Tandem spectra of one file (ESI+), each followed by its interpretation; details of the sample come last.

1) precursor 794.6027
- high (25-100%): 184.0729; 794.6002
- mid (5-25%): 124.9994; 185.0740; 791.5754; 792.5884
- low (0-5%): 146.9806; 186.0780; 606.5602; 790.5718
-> Best ion formula, uncertain: C46H85NO7P+. Estimated probability 0.63. RT = 9.0 min

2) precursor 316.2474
- high (25-100%): 316.2482 [C17H34NO4+ precursor]
- mid (5-25%): 129.0721; 257.1745 [C14H25O4+ loss of C3H9N]
- low (0-5%): 258.1734
-> Best ion formula, uncertain: C17H34NO4+. Estimated probability 0.54. RT = 5.8 min

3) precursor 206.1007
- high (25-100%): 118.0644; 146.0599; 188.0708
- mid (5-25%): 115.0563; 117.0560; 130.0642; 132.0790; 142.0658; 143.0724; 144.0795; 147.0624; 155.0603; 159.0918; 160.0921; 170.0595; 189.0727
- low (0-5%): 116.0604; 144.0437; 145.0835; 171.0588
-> [M+H]+ of C11H12N2O2, probably Tryptophan, NC(Cc1c[nH]c2ccccc12)C(=O)O. Likely class: Indoles and derivatives. The selected precursor is its M+1 isotope peak. Estimated probability 0.79. RT = 1.6 min

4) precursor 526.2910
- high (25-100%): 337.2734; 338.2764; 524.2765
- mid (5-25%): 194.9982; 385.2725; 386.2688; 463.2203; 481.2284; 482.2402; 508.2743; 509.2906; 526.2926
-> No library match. Tentative formulas, best first: C25H46NNaO7P+ (score 0.49, explains 100%). Losses from the precursor: C2H8NO4P to 385.2725. RT = 7.4 min

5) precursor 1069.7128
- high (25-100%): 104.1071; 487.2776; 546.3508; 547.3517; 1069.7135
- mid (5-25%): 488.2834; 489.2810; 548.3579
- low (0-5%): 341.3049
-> Composition C52H108N2NaO14P2+; not identified further. RT = 8.4 min

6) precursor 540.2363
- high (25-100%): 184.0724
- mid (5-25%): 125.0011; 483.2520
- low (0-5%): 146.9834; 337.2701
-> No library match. Tentative formulas, best first: C24H40NNaO9P+ (score 0.25, explains 100%). RT = 7.3 min

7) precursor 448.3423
- high (25-100%): 448.3412 [C27H46NO4+ precursor]
- mid (5-25%): 187.1491 [C14H19+]
- low (0-5%): 121.1024 [C9H13+]; 387.2540
-> Best ion formula, uncertain: C27H46NO4+. Estimated probability 0.55. RT = 8.0 min

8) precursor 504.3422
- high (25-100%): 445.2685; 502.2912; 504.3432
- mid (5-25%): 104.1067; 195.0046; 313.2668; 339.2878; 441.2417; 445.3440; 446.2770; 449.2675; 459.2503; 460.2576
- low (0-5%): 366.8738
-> Composition C24H52NNaO6P+; not identified further. This scan alone may not settle the call. RT = 7.8 min

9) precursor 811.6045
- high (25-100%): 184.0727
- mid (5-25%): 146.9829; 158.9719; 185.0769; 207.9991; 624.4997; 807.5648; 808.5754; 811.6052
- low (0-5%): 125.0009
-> Likely the lipid PC 38:4 (C46H84NO8P, [M+H]+). The selected precursor is its M+1 isotope peak. Estimated probability 0.84. RT = 9.2 min

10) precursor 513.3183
- high (25-100%): 341.3036 [C21H41O3+]; 510.3881
- mid (5-25%): 98.9865; 104.1077; 125.0007; 155.0105 [C3H8O5P+]; 184.0756; 185.0766; 247.0558; 342.3081; 343.3101; 477.2952 [C24H46O7P+ loss of 2 H2O]; 495.3075 [C24H48O8P+ loss of H2O]; 510.2995; 511.2959; 511.3927
- low (0-5%): 167.9775
-> Likely the lipid LPG 18:0 (C24H49O9P, [M+H]+). Estimated probability 0.79. RT = 8.6 min

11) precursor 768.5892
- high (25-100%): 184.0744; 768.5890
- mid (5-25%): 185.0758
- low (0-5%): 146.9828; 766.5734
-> Composition C44H83NO7P+; not identified further. Likely class: Glycerophospholipids. Estimated probability 0.96. RT = 9.6 min

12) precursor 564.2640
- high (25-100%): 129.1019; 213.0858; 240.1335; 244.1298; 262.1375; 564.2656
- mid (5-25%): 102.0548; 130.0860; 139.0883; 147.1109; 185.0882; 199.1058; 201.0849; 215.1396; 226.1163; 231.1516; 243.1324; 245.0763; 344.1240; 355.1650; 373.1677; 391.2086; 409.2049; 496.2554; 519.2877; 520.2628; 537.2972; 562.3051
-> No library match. No confident formula. RT = 3.7 min

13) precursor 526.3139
- high (25-100%): 184.0732; 341.3041 [C21H41O3+]; 524.3690
- mid (5-25%): 98.9844 [H4O4P+]; 124.9998; 155.0123; 173.0154; 185.0759; 260.0479; 342.3049; 354.3034; 421.2707 [C21H42O6P+]; 422.2703; 506.3660; 508.3011 [C24H47NO8P+ loss of H2O]; 526.3112 [C24H49NO9P+ precursor]
- low (0-5%): 104.1039; 106.0498 [C3H8NO3+]; 285.2838
-> A weak lead: LPS 18:0, C24H48NO9P, [M+H]+. Estimated probability 0.56. RT = 8.3 min

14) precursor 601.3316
- high (25-100%): 341.3046 [C21H41O3+]
- mid (5-25%): 155.0107 [C3H8O5P+]; 261.0331; 342.3072; 343.3159; 421.2702 [C21H42O6P+]; 565.3139 [C27H50O10P+ loss of 2 H2O]; 583.3185 [C27H52O11P+ loss of H2O]
- low (0-5%): 335.0775; 422.2815; 584.3350
-> Likely the lipid LPI 18:0 (C27H53O12P, [M+H]+). Estimated probability 0.79. RT = 8.1 min

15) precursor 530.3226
- high (25-100%): 339.2875 [C21H39O3+]; 340.2909
- mid (5-25%): 109.1070; 121.1016 [C9H13+]; 149.1306; 173.0206 [C3H10O6P+]; 176.9932 [C5H6O5P+]; 195.0002; 269.0376; 341.2929; 358.3019; 389.3042 [C25H41O3+]; 390.3085; 473.2595; 475.2817 [C24H44O7P+ loss of C3H5N]; 476.2818 [C23H43NO7P+ loss of C4H6]; 493.2883; 494.2957; 530.3205 [C27H49NO7P+ precursor]
- low (0-5%): 155.0119; 247.0589; 265.2536 [C18H33O+]; 419.2508 [C21H40O6P+]; 513.3203
-> A weak lead: LPE 22:4, C27H48NO7P, [M+H]+. Estimated probability 0.54. RT = 8.0 min

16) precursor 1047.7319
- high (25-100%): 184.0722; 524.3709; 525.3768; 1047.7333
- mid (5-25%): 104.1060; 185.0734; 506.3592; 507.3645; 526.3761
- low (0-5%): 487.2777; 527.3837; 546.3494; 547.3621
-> Composition C52H109N2O14P2+; not identified further. Some main peaks are unassigned, so the spectrum may be mixed. RT = 8.4 min

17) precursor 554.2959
- high (25-100%): 167.0852 [C13H11+]; 311.0804 [C15H11N4O4+]
- mid (5-25%): 120.0804 [C8H10N+]; 156.0112; 156.0756 [C6H10N3O2+]; 165.0728; 168.0879; 242.1542 [C16H20NO+]; 243.1630 [C14H19N4+]; 276.1339 [C14H18N3O3+]; 312.0827; 313.0781
- low (0-5%): 279.1688; 554.3013 [C29H40N5O6+ precursor]
-> Best ion formula, uncertain: C29H40N5O6+. The call may need more than this one scan. Estimated probability 0.64. RT = 4.7 min.
Candidates for C29H39N5O6 [M+H]+, with the chance of each: CC(C)CC(NC(=O)C(CCC(N)=O)NC(=O)C(N)Cc1ccccc1)C(=O)NC(Cc1ccccc1)C(=O)O (in silico), p=0.08; CCC(C)C(NC(=O)C(CCC(N)=O)NC(=O)C(N)Cc1ccccc1)C(=O)NC(Cc1ccccc1)C(=O)O (in silico), p=0.03; other, p=0.89

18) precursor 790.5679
- high (25-100%): 184.0736; 790.5659 [C44H82NNaO7P+ precursor]
- mid (5-25%): 146.9810; 185.0742; 585.5231; 603.5281; 605.5436; 607.5078; 731.5045 [C41H73NaO7P+ loss of C3H9N]; 732.4817; 787.5898; 788.5345
- low (0-5%): 186.0796; 339.2956; 341.3034; 604.5457; 606.5485; 608.5149; 786.5861
-> Best ion formula, uncertain: C44H82NNaO7P+. Likely class: Glycerophospholipids. Estimated probability 0.74. RT = 9.4 min

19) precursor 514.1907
- high (25-100%): 207.0651 [C11H11O4+]; 303.1218 [C17H19O5+]; 321.1339 [C17H21O6+]
- mid (5-25%): 159.0430 [C10H7O2+]; 195.0642 [C10H11O4+]; 208.0688; 275.1290 [C16H19O4+]; 285.1115 [C17H17O4+]; 304.1280; 305.1280; 322.1403
- low (0-5%): 260.0982 [C7H18NO9+]; 323.1375
-> [M+NH4]+ of C23H28O12; probably mycophenolic acid acyl glucuronide, COc1c(C)c2c(c(O)c1CC=C(C)CCC(=O)OC1OC(C(=O)O)C(O)C(O)C1O)C(=O)OC2 or a near isomer. Estimated probability 0.70. RT = 4.5 min.
Candidates for C23H28O12 [M+NH4]+, with the chance of each: mycophenolic acid acyl glucuronide, COc1c(C)c2c(c(O)c1CC=C(C)CCC(=O)OC1OC(C(=O)O)C(O)C(O)C1O)C(=O)OC2, p=0.70; mycophenolic acid glucuronide, COc1c(C)c2c(c(OC3OC(C(=O)O)C(O)C(O)C3O)c1CC=C(C)CCC(=O)O)C(=O)OC2, p=0.14; other, p=0.16

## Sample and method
Sample origin: Homo sapiens
MS platform: maXis
Preparation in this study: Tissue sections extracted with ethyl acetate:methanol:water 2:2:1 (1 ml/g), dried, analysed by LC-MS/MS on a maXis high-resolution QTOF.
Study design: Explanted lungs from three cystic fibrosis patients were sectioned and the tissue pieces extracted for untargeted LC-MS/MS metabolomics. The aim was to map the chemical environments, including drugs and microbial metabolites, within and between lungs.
Material: lung tissue
Extract: ethyl acetate:methanol:water 2:2:1
Clinical group: cystic fibrosis
Project: Cystic Fibrosis Human lung tissue
Repository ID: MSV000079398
